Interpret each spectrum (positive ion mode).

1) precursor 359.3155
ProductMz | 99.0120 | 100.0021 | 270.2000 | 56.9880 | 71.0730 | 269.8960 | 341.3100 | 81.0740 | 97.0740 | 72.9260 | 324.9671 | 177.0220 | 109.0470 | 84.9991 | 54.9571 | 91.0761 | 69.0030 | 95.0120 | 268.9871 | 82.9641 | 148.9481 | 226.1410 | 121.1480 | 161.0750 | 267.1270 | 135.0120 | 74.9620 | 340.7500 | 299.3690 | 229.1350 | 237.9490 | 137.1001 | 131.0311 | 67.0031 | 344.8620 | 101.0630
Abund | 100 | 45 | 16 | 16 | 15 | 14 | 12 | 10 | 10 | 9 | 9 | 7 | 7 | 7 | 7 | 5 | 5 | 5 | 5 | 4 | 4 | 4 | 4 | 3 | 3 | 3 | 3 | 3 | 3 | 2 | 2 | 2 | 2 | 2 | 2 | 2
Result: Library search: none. No formula scored well. It comes off at 47.1 min.

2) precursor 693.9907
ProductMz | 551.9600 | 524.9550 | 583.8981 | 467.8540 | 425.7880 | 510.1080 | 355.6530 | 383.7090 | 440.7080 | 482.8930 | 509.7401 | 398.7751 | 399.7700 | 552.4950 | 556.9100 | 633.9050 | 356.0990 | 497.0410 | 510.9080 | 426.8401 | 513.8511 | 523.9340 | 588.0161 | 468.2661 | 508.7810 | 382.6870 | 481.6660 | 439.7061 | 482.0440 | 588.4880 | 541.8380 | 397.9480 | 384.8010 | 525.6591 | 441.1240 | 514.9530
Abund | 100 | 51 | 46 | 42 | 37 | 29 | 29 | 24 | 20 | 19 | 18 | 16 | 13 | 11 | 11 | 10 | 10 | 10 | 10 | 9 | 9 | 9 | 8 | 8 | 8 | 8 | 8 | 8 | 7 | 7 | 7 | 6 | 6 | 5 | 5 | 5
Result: Likely inorganic or metal-containing ion. It comes off at 47.1 min.

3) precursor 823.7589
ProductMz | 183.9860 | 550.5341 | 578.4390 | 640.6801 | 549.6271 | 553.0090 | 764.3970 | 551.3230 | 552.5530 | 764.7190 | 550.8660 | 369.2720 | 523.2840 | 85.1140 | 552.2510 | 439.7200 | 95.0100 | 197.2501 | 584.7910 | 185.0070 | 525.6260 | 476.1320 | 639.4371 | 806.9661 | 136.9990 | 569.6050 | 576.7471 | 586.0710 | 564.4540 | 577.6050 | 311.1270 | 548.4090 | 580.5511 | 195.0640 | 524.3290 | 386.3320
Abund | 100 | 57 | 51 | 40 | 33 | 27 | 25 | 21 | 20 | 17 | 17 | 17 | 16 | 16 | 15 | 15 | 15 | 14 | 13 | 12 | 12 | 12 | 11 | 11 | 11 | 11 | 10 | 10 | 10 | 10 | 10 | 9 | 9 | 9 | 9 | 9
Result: Ion formula probably C51H100NO6+. The selected precursor is its M+1 isotope peak. It comes off at 47.1 min.

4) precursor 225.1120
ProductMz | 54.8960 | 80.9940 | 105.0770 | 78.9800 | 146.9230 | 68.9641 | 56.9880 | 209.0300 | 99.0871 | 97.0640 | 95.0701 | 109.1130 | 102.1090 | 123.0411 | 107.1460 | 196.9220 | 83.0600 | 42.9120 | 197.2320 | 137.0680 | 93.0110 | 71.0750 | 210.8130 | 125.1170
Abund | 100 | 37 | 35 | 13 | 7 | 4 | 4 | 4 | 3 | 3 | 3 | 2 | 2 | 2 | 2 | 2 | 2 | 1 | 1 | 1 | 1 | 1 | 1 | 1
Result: Ion formula C12H17O4+; adduct and structure open. A better scan would help confirm this. Some main peaks are unassigned, so the spectrum may be mixed. It comes off at 47.1 min.

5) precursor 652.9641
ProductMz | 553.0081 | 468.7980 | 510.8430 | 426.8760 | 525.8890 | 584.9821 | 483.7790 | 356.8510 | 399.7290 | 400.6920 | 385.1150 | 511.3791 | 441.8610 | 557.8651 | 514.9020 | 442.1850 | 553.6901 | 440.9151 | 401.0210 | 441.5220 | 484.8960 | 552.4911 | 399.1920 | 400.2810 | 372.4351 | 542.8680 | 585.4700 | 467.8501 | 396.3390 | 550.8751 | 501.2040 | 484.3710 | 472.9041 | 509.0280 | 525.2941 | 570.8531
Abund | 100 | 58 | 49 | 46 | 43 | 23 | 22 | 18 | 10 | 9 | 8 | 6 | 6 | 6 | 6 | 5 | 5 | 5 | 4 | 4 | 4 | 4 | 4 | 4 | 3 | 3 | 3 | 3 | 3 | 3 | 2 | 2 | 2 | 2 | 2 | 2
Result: Likely inorganic or metal-containing ion. It comes off at 47.1 min.

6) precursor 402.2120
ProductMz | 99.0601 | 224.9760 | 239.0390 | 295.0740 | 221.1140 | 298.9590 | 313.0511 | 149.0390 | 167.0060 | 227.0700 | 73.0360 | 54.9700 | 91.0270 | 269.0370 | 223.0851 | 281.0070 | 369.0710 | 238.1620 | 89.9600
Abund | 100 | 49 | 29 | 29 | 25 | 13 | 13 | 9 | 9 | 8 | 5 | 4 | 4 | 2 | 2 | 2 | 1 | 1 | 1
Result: Likely siloxane background ion. A better scan would help confirm this. It comes off at 47.1 min.

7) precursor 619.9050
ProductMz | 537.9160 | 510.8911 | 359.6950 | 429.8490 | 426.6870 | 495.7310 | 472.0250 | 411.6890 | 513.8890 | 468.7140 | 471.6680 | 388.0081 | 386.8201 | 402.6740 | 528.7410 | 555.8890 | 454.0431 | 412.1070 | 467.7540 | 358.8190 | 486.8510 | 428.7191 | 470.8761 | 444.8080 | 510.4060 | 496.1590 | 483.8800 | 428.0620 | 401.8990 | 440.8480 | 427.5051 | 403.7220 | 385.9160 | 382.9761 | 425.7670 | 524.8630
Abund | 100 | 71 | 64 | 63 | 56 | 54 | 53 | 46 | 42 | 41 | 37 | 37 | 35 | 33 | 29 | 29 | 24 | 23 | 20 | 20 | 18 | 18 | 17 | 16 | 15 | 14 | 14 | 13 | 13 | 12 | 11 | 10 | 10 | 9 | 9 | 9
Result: Likely inorganic or metal-containing ion. It comes off at 47.1 min.

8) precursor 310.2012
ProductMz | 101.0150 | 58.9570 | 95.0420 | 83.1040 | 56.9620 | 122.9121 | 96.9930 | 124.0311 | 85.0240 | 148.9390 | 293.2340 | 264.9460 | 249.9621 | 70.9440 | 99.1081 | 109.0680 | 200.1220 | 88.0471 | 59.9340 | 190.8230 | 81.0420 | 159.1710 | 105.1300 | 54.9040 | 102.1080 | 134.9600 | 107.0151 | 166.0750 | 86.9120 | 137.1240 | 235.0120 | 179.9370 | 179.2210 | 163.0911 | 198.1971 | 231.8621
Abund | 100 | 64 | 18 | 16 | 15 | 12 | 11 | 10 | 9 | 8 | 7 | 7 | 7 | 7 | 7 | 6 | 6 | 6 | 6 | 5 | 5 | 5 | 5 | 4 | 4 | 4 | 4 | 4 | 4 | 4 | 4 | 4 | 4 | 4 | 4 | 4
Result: Ion formula probably C17H28NO4+. Some main peaks are unassigned, so the spectrum may be mixed. It comes off at 47.1 min.

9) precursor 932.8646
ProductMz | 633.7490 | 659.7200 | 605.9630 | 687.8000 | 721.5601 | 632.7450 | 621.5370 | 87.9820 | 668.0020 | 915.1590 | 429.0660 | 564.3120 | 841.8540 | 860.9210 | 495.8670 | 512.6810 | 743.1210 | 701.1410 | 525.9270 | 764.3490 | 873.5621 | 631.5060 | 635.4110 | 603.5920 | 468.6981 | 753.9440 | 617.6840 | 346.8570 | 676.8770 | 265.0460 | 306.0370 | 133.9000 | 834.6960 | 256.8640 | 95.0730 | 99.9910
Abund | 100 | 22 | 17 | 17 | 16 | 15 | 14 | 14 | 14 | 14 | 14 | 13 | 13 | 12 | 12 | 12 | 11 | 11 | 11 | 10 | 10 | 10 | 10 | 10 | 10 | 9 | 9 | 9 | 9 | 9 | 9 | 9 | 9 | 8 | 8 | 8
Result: Ion formula probably C59H114NO6+. It comes off at 47.1 min.

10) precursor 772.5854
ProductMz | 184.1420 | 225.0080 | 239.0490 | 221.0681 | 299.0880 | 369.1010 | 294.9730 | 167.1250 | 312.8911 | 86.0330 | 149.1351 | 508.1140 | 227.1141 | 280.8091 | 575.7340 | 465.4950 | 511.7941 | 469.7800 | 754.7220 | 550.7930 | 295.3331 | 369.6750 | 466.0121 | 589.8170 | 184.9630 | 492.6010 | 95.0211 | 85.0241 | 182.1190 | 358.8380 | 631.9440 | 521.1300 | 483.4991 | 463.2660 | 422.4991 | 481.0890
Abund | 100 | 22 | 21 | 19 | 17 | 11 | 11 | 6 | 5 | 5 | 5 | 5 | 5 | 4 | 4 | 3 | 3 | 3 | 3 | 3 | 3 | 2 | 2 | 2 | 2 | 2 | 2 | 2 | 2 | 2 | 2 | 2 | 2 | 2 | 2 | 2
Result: Likely formula C43H82NO8P ([M+H]+, ion C43H83NO8P+). Some main peaks are unassigned, so the spectrum may be mixed. It comes off at 47.1 min.

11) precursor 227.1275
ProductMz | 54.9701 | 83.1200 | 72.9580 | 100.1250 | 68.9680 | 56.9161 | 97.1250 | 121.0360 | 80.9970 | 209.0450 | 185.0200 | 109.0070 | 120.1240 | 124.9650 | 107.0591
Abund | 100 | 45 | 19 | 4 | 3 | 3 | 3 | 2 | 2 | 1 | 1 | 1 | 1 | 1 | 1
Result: Ion formula probably C12H19O4+. A better scan would help confirm this. Some main peaks are unassigned, so the spectrum may be mixed. It comes off at 47.1 min.

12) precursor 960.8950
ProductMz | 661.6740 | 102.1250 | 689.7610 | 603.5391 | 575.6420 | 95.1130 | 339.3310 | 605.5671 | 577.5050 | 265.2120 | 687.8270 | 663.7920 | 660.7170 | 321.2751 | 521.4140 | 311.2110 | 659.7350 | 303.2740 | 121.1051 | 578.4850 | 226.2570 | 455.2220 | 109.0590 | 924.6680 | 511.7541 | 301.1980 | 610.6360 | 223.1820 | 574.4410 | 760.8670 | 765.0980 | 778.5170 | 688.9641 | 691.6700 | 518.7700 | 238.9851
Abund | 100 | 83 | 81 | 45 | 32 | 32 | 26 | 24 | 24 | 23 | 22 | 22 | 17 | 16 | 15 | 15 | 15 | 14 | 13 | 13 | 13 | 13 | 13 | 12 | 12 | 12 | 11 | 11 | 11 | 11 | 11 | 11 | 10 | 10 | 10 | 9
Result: Ion formula probably C61H118NO6+. It comes off at 47.2 min.

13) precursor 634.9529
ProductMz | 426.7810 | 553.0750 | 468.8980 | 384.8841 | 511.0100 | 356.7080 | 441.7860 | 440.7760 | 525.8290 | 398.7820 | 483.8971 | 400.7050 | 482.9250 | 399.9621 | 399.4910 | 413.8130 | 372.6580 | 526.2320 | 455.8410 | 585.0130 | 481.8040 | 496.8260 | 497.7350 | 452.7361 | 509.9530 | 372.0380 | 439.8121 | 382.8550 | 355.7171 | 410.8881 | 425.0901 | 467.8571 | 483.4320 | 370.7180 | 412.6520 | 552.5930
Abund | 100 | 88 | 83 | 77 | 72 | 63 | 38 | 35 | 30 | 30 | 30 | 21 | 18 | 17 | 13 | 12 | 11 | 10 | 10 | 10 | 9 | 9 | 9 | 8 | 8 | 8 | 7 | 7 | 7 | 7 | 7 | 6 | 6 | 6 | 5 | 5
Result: Likely inorganic or metal-containing ion. It comes off at 47.2 min.

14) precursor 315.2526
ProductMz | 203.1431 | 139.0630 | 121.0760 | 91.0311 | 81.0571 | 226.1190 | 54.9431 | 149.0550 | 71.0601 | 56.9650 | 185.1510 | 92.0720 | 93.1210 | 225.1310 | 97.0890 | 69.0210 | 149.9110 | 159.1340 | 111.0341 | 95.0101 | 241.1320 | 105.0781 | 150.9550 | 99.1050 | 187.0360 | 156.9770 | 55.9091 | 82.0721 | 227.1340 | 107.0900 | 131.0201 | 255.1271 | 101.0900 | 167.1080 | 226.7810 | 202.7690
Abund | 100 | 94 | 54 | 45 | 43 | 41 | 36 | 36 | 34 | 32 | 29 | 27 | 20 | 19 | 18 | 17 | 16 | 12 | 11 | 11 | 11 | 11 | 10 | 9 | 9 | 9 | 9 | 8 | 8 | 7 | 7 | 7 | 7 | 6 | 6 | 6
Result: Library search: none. No formula scored well. It comes off at 47.2 min.

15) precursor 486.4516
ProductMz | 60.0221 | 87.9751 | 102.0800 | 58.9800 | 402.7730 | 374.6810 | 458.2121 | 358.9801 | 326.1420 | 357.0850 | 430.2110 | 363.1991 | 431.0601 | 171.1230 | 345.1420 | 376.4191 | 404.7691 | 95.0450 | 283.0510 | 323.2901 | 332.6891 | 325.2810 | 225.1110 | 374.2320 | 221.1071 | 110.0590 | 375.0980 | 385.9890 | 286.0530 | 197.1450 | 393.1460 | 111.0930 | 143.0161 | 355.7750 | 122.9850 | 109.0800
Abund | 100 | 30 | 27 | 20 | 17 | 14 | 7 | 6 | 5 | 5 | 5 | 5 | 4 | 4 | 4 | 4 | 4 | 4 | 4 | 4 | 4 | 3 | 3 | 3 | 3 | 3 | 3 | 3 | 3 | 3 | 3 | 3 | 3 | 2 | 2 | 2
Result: Ion formula probably C29H60NO4+. It comes off at 47.2 min.

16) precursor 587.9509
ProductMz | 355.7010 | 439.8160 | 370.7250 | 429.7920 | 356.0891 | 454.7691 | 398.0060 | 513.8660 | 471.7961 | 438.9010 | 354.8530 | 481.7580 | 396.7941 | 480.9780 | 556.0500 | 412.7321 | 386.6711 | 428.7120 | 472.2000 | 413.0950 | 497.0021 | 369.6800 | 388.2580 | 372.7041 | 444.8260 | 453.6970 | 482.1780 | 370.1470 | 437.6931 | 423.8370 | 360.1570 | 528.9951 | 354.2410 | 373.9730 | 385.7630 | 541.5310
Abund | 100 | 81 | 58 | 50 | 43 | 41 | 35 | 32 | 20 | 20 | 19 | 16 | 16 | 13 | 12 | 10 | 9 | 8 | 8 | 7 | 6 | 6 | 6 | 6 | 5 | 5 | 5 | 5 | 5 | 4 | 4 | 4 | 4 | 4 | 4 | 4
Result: Likely inorganic or metal-containing ion. It comes off at 47.2 min.

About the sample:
Sample origin: Homo sapiens
Instrument: Orbitrap Eclipse
Study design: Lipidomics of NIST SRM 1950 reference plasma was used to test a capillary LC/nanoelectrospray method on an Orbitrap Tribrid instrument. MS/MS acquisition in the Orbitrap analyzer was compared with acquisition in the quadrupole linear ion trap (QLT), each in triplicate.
Method: MS/MS in quadrupole linear ion trap
Material: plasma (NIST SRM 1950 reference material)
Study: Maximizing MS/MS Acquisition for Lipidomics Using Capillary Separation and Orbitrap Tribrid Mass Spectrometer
